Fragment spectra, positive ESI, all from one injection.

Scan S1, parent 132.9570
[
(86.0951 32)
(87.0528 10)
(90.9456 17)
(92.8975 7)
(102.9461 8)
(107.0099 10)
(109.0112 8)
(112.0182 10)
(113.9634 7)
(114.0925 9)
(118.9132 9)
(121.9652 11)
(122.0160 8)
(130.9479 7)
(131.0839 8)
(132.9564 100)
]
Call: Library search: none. No formula scored well. Mass differences fit CH2O to 102.9461, C2H2O to 90.9456. Eluted at 14.3 min.

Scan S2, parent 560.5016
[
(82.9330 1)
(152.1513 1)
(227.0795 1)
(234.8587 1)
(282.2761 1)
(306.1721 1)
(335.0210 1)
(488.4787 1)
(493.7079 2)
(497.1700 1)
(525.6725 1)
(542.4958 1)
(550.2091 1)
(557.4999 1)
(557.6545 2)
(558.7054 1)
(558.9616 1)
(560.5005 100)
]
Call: Ion formula C34H67NNaO3+; adduct and structure open. Another ion of the same compound would help confirm this. Eluted at 13.1 min.

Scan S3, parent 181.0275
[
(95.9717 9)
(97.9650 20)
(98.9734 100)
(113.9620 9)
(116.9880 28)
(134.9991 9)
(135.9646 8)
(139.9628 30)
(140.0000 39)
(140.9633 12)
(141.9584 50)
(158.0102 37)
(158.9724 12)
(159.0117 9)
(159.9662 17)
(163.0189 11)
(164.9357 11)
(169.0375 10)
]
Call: Likely inorganic or metal-containing ion. Confidence 0.80. Eluted at 14.6 min.

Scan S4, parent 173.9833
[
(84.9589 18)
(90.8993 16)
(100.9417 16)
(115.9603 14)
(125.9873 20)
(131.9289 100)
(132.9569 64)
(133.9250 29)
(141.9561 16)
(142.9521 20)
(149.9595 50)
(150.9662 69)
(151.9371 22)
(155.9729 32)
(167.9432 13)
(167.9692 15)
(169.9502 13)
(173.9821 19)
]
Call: Likely inorganic or metal-containing ion. Confidence 0.80. Eluted at 13.5 min.

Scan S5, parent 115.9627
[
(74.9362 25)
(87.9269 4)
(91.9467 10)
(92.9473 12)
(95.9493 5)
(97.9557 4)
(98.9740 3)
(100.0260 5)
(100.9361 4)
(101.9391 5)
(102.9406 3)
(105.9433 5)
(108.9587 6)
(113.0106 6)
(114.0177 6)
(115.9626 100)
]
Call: Likely inorganic or metal-containing ion. A better scan would help confirm this. Confidence 0.73. Eluted at 13.4 min.

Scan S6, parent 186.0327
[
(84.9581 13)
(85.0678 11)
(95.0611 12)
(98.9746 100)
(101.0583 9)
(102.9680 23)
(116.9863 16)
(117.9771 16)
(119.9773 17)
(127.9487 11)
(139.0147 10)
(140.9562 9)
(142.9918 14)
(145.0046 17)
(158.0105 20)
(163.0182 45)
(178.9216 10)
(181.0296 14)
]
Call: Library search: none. No formula scored well. Eluted at 15.0 min.

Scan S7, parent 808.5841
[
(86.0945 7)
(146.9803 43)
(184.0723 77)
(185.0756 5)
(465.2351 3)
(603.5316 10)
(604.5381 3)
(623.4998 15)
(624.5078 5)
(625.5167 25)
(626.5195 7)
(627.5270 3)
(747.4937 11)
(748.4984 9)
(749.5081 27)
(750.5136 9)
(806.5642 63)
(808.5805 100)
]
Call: Peaks explained: 749.5081 C41H75NaO8P+, 146.9803 C2H5NaO4P+. Ion formula probably C44H84NNaO8P+. Likely class: Glycerophospholipids. Confidence 0.52. Eluted at 13.0 min.

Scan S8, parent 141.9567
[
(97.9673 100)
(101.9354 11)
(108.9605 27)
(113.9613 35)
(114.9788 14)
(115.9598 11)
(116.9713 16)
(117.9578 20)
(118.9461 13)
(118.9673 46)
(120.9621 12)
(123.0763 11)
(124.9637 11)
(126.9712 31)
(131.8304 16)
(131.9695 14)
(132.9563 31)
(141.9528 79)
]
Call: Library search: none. No formula scored well. Mass differences fit CO to 113.9613, CO2 to 97.9673. Eluted at 13.4 min.

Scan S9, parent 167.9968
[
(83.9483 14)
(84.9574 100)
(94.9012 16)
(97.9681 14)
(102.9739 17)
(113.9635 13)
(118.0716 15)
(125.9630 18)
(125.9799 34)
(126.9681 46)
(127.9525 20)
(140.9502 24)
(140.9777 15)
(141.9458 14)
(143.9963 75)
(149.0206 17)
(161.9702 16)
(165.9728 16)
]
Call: Likely inorganic or metal-containing ion. A better scan would help confirm this. Confidence 0.78. Eluted at 14.1 min.

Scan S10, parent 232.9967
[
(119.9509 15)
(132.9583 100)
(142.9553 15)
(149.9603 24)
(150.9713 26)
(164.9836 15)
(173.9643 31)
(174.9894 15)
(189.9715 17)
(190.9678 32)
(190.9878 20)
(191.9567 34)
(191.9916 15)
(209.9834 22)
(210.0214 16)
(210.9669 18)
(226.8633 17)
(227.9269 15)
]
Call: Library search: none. No formula scored well. Eluted at 14.2 min.

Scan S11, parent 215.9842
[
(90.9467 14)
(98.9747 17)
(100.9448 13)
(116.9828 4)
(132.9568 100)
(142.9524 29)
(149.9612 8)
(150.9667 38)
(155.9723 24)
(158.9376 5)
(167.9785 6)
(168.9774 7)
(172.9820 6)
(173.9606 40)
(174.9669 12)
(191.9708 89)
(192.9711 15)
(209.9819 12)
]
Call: Likely inorganic or metal-containing ion. Confidence 0.80. Eluted at 15.0 min.

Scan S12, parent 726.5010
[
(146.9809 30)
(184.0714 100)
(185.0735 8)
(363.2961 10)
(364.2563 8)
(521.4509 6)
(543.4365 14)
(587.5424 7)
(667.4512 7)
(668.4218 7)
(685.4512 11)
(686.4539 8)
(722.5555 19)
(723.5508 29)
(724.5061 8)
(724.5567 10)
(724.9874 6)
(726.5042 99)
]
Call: Ion formula probably C40H73NO8P+. A better scan would help confirm this. Confidence 0.70. Eluted at 12.8 min.

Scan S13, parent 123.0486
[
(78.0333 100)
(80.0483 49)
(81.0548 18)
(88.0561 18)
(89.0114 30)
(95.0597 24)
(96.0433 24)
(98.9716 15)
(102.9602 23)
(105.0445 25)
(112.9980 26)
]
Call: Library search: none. No formula scored well. Eluted at 15.0 min.

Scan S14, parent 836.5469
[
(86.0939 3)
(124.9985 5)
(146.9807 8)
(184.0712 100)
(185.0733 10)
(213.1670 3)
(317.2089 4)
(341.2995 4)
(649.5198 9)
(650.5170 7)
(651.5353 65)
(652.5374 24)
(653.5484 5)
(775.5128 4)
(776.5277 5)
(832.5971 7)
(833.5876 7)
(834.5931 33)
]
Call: Ion formula C46H79NO10P+; adduct and structure open. Eluted at 12.9 min.

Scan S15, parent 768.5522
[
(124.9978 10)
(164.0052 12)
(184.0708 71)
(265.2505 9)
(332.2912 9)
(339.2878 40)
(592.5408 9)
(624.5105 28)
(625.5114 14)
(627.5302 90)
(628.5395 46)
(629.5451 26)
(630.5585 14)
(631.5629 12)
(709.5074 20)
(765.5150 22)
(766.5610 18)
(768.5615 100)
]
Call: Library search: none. No formula scored well. Mass differences fit C2H8NO4P to 627.5302. Eluted at 12.8 min.

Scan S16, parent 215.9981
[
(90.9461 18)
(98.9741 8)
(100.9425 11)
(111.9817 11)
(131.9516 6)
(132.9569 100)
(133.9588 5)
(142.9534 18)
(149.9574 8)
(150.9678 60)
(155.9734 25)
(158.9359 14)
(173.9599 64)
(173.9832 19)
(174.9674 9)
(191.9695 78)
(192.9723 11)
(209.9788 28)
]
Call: Likely inorganic or metal-containing ion. Confidence 0.80. Eluted at 15.0 min.

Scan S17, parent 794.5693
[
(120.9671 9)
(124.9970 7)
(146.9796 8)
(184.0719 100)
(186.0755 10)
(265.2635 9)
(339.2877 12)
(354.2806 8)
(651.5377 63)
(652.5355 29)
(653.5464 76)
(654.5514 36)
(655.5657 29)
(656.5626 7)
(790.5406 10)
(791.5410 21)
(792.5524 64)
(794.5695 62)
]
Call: Assigned ions: 655.5657 C43H75O4+, 339.2877 C21H39O3+, 184.0719 C5H15NO4P+, 120.9671 C2H2O4P+. Ion formula probably C45H81NO8P+. Eluted at 12.7 min.

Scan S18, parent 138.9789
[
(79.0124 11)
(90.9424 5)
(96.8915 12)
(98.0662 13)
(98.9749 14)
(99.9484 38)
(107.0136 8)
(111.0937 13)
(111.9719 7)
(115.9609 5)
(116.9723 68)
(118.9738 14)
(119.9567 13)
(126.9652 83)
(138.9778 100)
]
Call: Likely inorganic or metal-containing ion. Confidence 0.80. Eluted at 13.3 min.

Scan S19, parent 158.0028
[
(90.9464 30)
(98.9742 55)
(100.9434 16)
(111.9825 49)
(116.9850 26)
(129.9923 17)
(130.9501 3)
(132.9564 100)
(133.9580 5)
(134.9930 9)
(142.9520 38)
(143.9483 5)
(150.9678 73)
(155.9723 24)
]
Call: Likely inorganic or metal-containing ion. Confidence 0.80. Eluted at 15.0 min.

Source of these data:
Species: Mus musculus
Acquired on: Bruker impact HD (Q-TOF)
Time: embryonic day 15.5
Title: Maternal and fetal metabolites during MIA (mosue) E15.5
Keywords: pregnancy, microbiome, fetomaternal, E15.5
